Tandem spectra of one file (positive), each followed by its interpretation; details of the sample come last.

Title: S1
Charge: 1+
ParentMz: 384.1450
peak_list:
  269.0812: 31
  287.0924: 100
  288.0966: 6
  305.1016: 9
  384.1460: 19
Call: Unknown. It comes off at 523 s.

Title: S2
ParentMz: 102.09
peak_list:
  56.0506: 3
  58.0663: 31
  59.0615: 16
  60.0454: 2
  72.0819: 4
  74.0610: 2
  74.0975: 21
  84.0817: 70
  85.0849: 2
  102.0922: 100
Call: By mass alone: 59.0615 C2H7N2+, 58.0663 C3H8N+. It comes off at 405 s.

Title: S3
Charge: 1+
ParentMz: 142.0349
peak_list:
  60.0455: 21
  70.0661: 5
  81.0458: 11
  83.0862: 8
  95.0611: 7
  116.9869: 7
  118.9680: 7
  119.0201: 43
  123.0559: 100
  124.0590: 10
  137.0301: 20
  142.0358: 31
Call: Not annotated. It comes off at 526 s.

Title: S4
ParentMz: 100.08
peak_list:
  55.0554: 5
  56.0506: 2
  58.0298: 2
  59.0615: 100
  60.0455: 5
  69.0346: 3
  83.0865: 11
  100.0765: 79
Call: No annotation. It comes off at 334 s.

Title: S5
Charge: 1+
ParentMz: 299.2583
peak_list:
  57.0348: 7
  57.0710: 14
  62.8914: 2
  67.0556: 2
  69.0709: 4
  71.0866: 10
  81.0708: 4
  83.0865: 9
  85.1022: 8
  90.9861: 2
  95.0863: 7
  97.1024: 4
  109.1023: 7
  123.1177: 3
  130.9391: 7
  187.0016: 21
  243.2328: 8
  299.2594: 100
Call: By mass alone: 123.1177 C9H15+, 109.1023 C8H13+, 97.1024 C7H13+, 95.0863 C7H11+, 85.1022 C6H13+, 83.0865 C6H11+, 81.0708 C6H9+, 71.0866 C5H11+, 69.0709 C5H9+, 57.0710 C4H9+. It comes off at 73 s.

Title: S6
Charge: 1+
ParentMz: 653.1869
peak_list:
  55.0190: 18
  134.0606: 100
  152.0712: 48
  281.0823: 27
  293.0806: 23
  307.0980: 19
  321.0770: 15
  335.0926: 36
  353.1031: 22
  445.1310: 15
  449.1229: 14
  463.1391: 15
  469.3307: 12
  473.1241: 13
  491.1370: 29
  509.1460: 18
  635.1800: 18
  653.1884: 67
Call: By mass alone: 55.0190 C3H3O+. It comes off at 407 s.

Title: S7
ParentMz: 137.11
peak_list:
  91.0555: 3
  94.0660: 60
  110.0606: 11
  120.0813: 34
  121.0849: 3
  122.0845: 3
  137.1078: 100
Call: By mass alone: 94.0660 C6H8N+. It comes off at 433 s.

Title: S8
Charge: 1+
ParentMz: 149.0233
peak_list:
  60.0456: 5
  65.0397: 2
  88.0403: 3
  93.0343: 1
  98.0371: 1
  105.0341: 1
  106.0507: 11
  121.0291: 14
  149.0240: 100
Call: By mass alone: 93.0343 C6H5O+, 88.0403 C3H6NO2+, 65.0397 C5H5+, 60.0456 C2H6NO+. It comes off at 584 s.

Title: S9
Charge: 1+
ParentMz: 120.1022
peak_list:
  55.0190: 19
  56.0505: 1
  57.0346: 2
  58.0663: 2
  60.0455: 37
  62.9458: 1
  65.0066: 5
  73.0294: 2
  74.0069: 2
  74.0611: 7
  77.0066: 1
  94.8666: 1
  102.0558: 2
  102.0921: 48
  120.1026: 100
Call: By mass alone: 102.0921 C5H12NO+, 74.0611 C3H8NO+, 60.0455 C2H6NO+. It comes off at 555 s.

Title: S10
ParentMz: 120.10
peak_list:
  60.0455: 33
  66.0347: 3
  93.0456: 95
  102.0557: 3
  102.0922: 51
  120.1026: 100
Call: By mass alone: 60.0455 C2H6NO+. It comes off at 599 s.

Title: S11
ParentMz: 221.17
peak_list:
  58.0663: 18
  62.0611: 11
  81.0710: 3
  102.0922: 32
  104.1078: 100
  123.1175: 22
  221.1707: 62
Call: By mass alone: 104.1078 C5H14NO+, 102.0922 C5H12NO+, 62.0611 C2H8NO+. It comes off at 429 s.

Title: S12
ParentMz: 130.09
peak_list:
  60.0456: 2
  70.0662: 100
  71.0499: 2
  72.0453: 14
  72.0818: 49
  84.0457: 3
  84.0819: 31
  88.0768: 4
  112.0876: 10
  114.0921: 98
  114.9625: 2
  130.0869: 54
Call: Not annotated. It comes off at 540 s.

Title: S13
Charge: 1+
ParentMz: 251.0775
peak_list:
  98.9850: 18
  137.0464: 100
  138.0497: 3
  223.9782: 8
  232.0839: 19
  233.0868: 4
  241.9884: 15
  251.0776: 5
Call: No confident match or formula. It comes off at 248 s.

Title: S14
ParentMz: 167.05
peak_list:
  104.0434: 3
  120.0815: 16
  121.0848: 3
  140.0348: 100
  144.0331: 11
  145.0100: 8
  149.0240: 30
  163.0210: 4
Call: By mass alone: 120.0815 C8H10N+. It comes off at 461 s.

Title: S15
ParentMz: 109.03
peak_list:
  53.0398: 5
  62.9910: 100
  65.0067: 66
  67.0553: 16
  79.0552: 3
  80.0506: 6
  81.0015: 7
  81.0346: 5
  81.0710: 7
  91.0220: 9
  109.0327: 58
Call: By mass alone: 81.0346 C5H5O+. It comes off at 157 s.

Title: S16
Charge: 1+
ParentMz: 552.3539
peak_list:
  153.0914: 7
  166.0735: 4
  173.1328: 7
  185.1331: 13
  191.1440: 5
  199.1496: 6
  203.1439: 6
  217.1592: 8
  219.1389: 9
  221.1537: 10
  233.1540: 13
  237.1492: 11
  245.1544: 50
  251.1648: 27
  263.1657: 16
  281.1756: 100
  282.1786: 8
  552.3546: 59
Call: By mass alone: 173.1328 C13H17+. It comes off at 148 s.

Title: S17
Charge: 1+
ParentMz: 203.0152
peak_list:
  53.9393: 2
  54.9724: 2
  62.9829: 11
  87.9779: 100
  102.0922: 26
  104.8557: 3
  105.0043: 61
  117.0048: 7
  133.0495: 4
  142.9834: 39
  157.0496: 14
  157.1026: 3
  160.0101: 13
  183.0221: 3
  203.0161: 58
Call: No confident match or formula. It comes off at 492 s.

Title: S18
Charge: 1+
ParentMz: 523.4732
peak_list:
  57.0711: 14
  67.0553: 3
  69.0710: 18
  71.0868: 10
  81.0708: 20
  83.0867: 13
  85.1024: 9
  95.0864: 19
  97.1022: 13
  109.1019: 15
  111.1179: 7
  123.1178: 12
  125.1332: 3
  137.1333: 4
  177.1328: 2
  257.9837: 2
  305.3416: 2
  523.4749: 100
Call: By mass alone: 137.1333 C10H17+, 125.1332 C9H17+, 123.1178 C9H15+, 111.1179 C8H15+, 109.1019 C8H13+, 97.1022 C7H13+, 95.0864 C7H11+, 85.1024 C6H13+, 83.0867 C6H11+, 81.0708 C6H9+, 69.0710 C5H9+, 67.0553 C5H7+. It comes off at 70 s.

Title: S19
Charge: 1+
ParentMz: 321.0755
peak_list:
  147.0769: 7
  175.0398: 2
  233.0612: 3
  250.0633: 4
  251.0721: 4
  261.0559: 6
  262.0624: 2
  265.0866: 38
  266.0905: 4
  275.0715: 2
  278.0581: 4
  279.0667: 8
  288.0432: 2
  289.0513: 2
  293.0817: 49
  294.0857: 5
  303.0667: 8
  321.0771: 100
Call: By mass alone: 147.0769 C5H11N2O3+. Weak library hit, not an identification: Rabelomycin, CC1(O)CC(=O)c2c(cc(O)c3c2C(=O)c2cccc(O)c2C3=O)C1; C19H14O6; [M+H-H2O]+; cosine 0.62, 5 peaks. It comes off at 408 s.

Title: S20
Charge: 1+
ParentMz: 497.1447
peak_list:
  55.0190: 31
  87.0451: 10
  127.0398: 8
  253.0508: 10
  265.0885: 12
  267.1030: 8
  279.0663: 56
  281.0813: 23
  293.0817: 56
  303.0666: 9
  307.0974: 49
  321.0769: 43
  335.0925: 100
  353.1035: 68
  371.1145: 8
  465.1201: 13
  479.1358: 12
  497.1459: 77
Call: By mass alone: 127.0398 C6H7O3+, 87.0451 C4H7O2+. It comes off at 406 s.

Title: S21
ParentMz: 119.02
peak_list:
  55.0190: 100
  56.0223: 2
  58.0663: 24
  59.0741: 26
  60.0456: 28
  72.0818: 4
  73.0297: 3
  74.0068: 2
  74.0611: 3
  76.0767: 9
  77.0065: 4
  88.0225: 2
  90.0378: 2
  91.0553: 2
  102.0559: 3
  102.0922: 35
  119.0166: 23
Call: No confident match or formula. It comes off at 553 s.

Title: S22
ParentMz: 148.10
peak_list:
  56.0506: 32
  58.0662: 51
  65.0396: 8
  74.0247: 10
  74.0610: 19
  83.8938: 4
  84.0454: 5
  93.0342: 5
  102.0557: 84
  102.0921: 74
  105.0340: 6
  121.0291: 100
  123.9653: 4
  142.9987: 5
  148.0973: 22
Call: Unknown. It comes off at 429 s.

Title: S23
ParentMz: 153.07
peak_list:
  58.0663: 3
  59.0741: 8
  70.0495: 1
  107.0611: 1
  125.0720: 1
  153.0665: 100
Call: Unknown. It comes off at 460 s.

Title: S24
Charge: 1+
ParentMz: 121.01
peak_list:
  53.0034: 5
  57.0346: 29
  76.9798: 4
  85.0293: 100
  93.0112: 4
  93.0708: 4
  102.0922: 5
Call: No confident match or formula. It comes off at 495 s.

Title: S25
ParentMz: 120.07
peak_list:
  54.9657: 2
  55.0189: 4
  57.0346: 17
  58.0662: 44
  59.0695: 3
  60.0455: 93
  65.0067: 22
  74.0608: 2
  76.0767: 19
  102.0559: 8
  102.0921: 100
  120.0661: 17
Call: Unknown. It comes off at 537 s.

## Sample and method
Species: Paenibacillus_sp
MS platform: Q Exactive
Preparation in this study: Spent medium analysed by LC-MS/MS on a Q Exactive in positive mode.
Sample metadata: method: Q Exactive, positive mode, LC-MS/MS; treatment: bacterial isolate incubation in plant exudates; material: spent medium; strain: URHA0014
Data set: Avena isolates exudates uptake
Keywords: Avena, isolates, exudates, uptake
